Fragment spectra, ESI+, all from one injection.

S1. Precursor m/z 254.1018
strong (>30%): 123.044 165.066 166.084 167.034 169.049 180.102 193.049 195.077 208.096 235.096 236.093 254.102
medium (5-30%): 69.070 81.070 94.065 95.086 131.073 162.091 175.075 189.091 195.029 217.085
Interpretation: Best ion formula, uncertain: C12H16NO5+. A better scan would help confirm this. It comes off at 1.6 min.
Candidates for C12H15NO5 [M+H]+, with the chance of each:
- O=C(O)CCCn1c(O)c2c(c1O)C1CCC2O1 (0.15)
- not listed (0.85)
Assigned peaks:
- 254.102 C12H16NO5+ precursor
- 208.096 C11H14NO3+ (loss of CH2O2)
- 195.029 C9H7O5+ (loss of C3H9N)
- 193.049 C10H9O4+ (loss of C2H7NO)
- 180.102 C10H14NO2+ (loss of C2H2O3)
- 175.075 C11H11O2+ (loss of CH5NO3)
- 169.049 C8H9O4+ (loss of C4H7NO)
- 167.034 C8H7O4+ (loss of C4H9NO)
- 162.091 C10H12NO+ (loss of C2H4O4)
- 131.073 C9H9N+•
- 123.044 C7H7O2+
- 95.086 C7H11+
- 94.065 C6H8N+
- 81.070 C6H9+
- 69.070 C5H9+

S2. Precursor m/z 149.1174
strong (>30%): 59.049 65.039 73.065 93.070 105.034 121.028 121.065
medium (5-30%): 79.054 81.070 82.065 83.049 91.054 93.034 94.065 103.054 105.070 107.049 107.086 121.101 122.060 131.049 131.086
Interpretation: C7H17O3+; most likely C7H16O3 as [M+H]+. No structure assigned. It comes off at 1.6 min.

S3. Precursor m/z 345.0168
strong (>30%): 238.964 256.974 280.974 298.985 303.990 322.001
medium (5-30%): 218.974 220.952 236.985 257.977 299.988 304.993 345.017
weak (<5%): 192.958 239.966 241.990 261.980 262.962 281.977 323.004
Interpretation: Reads as inorganic or metal-containing ion. It comes off at 1.7 min.

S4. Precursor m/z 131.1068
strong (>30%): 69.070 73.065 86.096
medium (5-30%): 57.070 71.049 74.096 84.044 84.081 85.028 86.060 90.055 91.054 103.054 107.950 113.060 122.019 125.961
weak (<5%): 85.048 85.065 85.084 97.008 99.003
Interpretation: By mass alone: 86.096 C5H12N+, 86.060 C4H8NO+, 84.081 C5H10N+, 74.096 C4H12N+, 73.065 C4H9O+, 71.049 C4H7O+, 69.070 C5H9+, 57.070 C4H9+. Commonly read as 86.096 (leucine or isoleucine immonium), though other structures fit. It comes off at 1.6 min.

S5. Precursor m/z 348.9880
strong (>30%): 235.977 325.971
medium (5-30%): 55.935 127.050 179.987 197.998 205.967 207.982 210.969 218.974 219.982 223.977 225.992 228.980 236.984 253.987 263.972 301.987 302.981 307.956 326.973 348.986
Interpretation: Reads as inorganic or metal-containing ion. It comes off at 1.6 min.

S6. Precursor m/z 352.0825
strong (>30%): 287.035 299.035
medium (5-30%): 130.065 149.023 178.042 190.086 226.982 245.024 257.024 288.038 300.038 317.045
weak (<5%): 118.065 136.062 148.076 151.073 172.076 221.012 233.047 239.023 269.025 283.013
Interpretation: Tentatively CC(=O)Nc1ccc(C(O)C(CO)NC(=O)C(Cl)Cl)cc1 (C13H16Cl2N2O4, [M+NH4]+). Likely class: Benzene and substituted derivatives. It comes off at 1.6 min.
Candidates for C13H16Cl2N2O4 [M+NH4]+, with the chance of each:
- CC(=O)Nc1ccc(C(O)C(CO)NC(=O)C(Cl)Cl)cc1 (0.66)
- CC(=O)Nc1cccc(C(O)C(CO)NC(=O)C(Cl)Cl)c1 (in silico) (0.03)
- not listed (0.31)
Assigned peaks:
- 317.045 C13H15Cl2N2O3+ (loss of H2O + NH3)
- 299.035 C13H13Cl2N2O2+ (loss of 2 H2O + NH3)
- 287.035 C12H13Cl2N2O2+ (loss of CH7NO2)
- 269.025 C12H11Cl2N2O+ (loss of CH9NO3)
- 257.024 C11H11Cl2N2O+ (loss of C2H9NO3)
- 245.024 C10H11Cl2N2O+
- 190.086 C11H12NO2+
- 178.042 C10H9ClN+
- 149.023 C8H5O3+
- 130.065 C9H8N+
- 118.065 C8H8N+

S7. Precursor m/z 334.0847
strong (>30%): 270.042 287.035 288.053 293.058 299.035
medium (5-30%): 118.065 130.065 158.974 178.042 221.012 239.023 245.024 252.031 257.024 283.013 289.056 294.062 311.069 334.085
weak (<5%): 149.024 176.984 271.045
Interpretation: By mass alone: 130.065 C9H8N+, 118.065 C8H8N+. It comes off at 1.7 min.

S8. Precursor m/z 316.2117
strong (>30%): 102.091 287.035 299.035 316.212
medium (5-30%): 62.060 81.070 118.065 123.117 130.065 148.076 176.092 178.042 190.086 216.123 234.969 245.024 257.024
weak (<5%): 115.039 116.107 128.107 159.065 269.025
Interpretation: [M+H]+ of C16H29NO5; a weak lead is COC(=O)CCC(=O)OCCN1C(C)(C)CC(O)CC1(C)C or something close to it. It comes off at 1.7 min.
Candidates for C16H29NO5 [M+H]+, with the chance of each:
- COC(=O)CCC(=O)OCCN1C(C)(C)CC(O)CC1(C)C (0.12)
- C=C(CC(=O)OC)OOCCN1C(C)(C)CC(O)CC1(C)C (0.03)
- not listed (0.85)
Assigned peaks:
- 316.212 C16H30NO5+ precursor
- 216.123 C10H18NO4+
- 176.092 C7H14NO4+
- 159.065 C7H11O4+
- 148.076 C9H10NO+
- 130.065 C9H8N+
- 123.117 C9H15+
- 118.065 C8H8N+
- 116.107 C6H14NO+
- 115.039 C5H7O3+
- 102.091 C5H12NO+
- 81.070 C6H9+
- 62.060 C2H8NO+

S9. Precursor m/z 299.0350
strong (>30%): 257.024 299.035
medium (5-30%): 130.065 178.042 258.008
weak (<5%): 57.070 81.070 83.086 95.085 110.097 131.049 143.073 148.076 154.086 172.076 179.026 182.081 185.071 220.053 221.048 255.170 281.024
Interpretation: C13H13Cl2N2O2+; most likely C13H12Cl2N2O2 as [M+H]+. No structure assigned. It comes off at 1.7 min.
Assigned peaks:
- 299.035 C13H13Cl2N2O2+ precursor
- 281.024 C13H11Cl2N2O+ (loss of H2O)
- 258.008 C11H10Cl2NO2+ (loss of C2H3N)
- 257.024 C11H11Cl2N2O+ (loss of C2H2O)
- 221.048 C11H10ClN2O+ (loss of C2H3ClO)
- 220.053 C12H11ClNO+ (loss of CH2ClNO)
- 185.071 C11H9N2O+
- 179.026 C10H8ClO+
- 178.042 C10H9ClN+
- 172.076 C11H10NO+
- 154.086 C8H12NO2+
- 148.076 C9H10NO+
- 131.049 C9H7O+
- 130.065 C9H8N+
- 110.097 C7H12N+
- 95.085 C7H11+
- 83.086 C6H11+
- 81.070 C6H9+
- 57.070 C4H9+

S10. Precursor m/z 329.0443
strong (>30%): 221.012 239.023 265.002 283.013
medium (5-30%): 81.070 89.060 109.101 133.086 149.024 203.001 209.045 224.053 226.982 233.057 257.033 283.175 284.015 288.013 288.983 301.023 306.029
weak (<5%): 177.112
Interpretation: By mass alone: 109.101 C8H13+, 89.060 C4H9O2+, 81.070 C6H9+. Commonly read as 89.060 (polyethylene glycol unit), though other structures fit. It comes off at 1.6 min.

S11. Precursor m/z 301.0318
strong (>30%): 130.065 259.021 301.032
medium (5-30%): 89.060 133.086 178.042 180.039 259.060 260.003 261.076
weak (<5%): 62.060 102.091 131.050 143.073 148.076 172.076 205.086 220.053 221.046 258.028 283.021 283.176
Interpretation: C13H10NaO7+; most likely C13H10O7 as [M+Na]+. No structure assigned. It comes off at 1.6 min.

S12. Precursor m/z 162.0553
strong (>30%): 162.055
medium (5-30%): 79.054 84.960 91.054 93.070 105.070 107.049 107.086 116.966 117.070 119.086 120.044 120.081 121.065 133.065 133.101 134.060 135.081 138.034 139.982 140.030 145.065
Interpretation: Best ion formula, uncertain: C9H8NO2+. It comes off at 1.6 min.

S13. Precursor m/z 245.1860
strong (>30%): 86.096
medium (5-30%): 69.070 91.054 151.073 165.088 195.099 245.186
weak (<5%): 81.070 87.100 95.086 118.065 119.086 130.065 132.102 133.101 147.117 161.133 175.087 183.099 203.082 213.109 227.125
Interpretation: [M+H]+ of C12H24N2O3; a weak lead is H-Leu-Ile-OH, CCC(C)C(NC(=O)C(N)CC(C)C)C(=O)O or something close to it. Likely class: Carboxylic acids and derivatives. It comes off at 1.7 min.
Candidates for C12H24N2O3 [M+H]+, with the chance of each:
- Isoleucylisoleucine, CCC(C)C(N)C(=O)NC(C(=O)O)C(C)CC (0.09)
- H-Leu-Ile-OH, CCC(C)C(NC(=O)C(N)CC(C)C)C(=O)O (0.08)
- Leucylleucine, CC(C)CC(N)C(=O)NC(CC(C)C)C(=O)O (0.07)
- H-Ile-Leu-OH, CCC(C)C(N)C(=O)NC(CC(C)C)C(=O)O (0.05)
- not listed (0.71)
Assigned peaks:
- 245.186 C12H25N2O3+ precursor
- 91.054 C7H7+
- 86.096 C5H12N+
- 69.070 C5H9+

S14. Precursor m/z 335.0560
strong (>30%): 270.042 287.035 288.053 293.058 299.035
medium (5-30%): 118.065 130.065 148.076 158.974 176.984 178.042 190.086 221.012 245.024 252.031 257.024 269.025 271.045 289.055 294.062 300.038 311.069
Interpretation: C13H17Cl2N2O4+; most likely C13H16Cl2N2O4 as [M+H]+. No structure assigned. Likely class: Benzene and substituted derivatives. It comes off at 1.6 min.
Candidates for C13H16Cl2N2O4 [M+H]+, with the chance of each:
- CC(=O)Nc1ccc(C(O)C(CO)NC(=O)C(Cl)Cl)cc1 (0.50)
- not listed (0.50)
Assigned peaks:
- 299.035 C13H13Cl2N2O2+ (loss of 2 H2O)
- 293.058 C12H17Cl2NO3+•
- 287.035 C12H13Cl2N2O2+ (loss of CH4O2)
- 269.025 C12H11Cl2N2O+ (loss of CH6O3)
- 257.024 C11H11Cl2N2O+ (loss of C2H6O3)
- 245.024 C10H11Cl2N2O+ (loss of C3H6O3)
- 190.086 C11H12NO2+
- 178.042 C10H9ClN+
- 148.076 C9H10NO+
- 130.065 C9H8N+
- 118.065 C8H8N+

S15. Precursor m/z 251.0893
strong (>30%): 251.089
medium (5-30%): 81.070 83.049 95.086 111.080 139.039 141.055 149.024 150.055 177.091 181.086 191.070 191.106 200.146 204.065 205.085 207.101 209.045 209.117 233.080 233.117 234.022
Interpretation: Ion formula C11H16NaO5+; adduct and structure open. Another ion of the same compound would help confirm this. It comes off at 1.7 min.
Assigned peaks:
- 251.089 C11H16NaO5+ precursor
- 191.070 C11H11O3+ (loss of H5NaO2)
- 181.086 C10H13O3+ (loss of CH3NaO2)
- 177.091 C11H13O2+ (loss of H3NaO3)
- 149.024 C8H5O3+
- 141.055 C7H9O3+
- 139.039 C7H7O3+
- 111.080 C7H11O+
- 95.086 C7H11+
- 83.049 C5H7O+
- 81.070 C6H9+

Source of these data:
Organism: Alternaria
MS platform: Q Exactive
Run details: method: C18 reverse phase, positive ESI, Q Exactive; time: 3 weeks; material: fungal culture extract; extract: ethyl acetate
Data set: Chemical and Genetic Fungal Diversity
Keywords: LCMS, ALTERNARIA
